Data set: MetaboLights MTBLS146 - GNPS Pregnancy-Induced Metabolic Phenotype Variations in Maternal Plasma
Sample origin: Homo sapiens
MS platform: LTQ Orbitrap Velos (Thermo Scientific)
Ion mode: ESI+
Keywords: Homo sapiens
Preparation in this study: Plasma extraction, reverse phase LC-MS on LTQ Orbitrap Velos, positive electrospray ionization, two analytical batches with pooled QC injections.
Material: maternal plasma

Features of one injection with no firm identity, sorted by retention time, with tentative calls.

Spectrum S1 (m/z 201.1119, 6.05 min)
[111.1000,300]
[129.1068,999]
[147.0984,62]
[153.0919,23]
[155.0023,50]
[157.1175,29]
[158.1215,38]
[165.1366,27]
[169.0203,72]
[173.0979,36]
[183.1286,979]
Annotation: Best ion formula, uncertain: C10H17O4+. A better scan would help confirm this. Much of the strong signal is not assigned to this ion.

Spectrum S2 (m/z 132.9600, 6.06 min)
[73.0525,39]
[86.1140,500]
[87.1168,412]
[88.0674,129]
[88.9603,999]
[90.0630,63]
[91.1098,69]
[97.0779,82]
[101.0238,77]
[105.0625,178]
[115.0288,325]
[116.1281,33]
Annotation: Likely inorganic or metal-containing ion. A better scan would help confirm this.

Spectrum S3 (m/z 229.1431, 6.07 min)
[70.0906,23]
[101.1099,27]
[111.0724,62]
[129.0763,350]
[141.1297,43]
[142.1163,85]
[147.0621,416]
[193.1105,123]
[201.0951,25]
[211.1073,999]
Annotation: Ion formula C12H21O4+; adduct and structure open. A better scan would help confirm this. Much of the strong signal is not assigned to this ion.

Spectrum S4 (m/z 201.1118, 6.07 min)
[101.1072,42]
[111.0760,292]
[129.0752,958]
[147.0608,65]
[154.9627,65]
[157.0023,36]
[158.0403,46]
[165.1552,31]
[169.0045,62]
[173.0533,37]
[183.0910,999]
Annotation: Best ion formula, uncertain: C10H17O4+. A better scan would help confirm this. Much of the strong signal is not assigned to this ion.

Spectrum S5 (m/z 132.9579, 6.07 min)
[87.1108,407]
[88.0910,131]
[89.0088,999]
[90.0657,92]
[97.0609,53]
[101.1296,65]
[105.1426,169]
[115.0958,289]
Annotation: Likely inorganic or metal-containing ion. A better scan would help confirm this.

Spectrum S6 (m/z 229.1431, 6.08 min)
[88.1214,33]
[101.0921,24]
[111.0876,61]
[129.0768,338]
[142.1387,70]
[147.0448,425]
[193.1109,138]
[197.1391,23]
[201.0162,20]
[211.1326,999] <C12H19O3+ (H2O lost)>
Annotation: Best ion formula, uncertain: C12H21O4+. A better scan would help confirm this.

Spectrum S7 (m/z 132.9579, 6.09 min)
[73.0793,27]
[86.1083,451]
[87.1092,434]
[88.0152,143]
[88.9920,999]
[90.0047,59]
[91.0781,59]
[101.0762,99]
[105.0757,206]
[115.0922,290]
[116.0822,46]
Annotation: Likely inorganic or metal-containing ion. A better scan would help confirm this.

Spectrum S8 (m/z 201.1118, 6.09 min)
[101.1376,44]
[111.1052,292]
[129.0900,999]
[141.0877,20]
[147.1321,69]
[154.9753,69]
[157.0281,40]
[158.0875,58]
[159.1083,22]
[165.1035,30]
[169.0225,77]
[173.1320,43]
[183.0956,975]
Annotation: Best ion formula, uncertain: C10H17O4+. A better scan would help confirm this. Much of the strong signal is not assigned to this ion.

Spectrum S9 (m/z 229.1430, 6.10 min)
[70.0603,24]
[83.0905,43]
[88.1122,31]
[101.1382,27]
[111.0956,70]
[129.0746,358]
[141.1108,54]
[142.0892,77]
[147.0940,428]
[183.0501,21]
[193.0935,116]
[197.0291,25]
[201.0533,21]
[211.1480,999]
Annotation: Ion formula C12H21O4+; adduct and structure open. A better scan would help confirm this. Much of the strong signal is not assigned to this ion.

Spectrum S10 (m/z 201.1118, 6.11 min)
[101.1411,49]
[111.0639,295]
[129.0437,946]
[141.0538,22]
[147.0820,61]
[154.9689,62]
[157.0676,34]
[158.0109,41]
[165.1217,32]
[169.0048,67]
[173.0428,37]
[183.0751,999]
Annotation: Best ion formula, uncertain: C10H17O4+. A better scan would help confirm this. Much of the strong signal is not assigned to this ion.

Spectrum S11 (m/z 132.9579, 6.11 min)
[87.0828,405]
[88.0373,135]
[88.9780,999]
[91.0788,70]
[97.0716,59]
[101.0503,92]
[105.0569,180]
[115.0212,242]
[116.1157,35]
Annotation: Likely inorganic or metal-containing ion. A better scan would help confirm this.

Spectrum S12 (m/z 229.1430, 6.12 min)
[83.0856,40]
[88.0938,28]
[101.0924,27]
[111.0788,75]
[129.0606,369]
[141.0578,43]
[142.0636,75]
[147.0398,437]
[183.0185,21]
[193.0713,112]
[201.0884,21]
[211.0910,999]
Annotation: Best ion formula, uncertain: C12H21O4+. A better scan would help confirm this. Much of the strong signal is not assigned to this ion.

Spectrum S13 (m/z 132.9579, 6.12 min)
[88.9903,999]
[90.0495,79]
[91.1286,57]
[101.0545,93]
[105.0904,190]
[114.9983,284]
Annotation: Likely inorganic or metal-containing ion. A better scan would help confirm this.

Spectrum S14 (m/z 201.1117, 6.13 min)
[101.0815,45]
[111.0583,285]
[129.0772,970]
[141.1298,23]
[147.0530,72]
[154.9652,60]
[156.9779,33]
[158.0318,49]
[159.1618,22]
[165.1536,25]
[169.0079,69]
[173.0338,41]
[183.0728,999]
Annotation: Best ion formula, uncertain: C10H17O4+. A better scan would help confirm this. Much of the strong signal is not assigned to this ion.

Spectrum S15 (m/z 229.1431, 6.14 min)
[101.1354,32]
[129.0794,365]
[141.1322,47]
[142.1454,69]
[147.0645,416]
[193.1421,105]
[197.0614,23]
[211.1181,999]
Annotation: Ion formula C12H21O4+; adduct and structure open. A better scan would help confirm this. Much of the strong signal is not assigned to this ion.

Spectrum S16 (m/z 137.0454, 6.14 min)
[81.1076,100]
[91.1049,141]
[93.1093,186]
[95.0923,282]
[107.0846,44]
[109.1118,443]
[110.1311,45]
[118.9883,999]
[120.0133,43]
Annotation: Best ion formula, uncertain: C5H5N4O+. Much of the strong signal is not assigned to this ion.

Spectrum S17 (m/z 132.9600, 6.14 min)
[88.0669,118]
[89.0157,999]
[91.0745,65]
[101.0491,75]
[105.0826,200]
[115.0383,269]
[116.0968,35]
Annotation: Likely inorganic or metal-containing ion. A better scan would help confirm this.

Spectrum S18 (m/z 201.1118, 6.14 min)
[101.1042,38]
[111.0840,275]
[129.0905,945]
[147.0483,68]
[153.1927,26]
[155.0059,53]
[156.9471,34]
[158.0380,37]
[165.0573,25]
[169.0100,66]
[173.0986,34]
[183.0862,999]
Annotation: Best ion formula, uncertain: C10H17O4+. A better scan would help confirm this. Much of the strong signal is not assigned to this ion.

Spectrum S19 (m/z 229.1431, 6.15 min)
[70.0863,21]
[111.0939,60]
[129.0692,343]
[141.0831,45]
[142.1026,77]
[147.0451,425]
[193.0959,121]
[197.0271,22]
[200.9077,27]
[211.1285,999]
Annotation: Best ion formula, uncertain: C12H21O4+. A better scan would help confirm this.
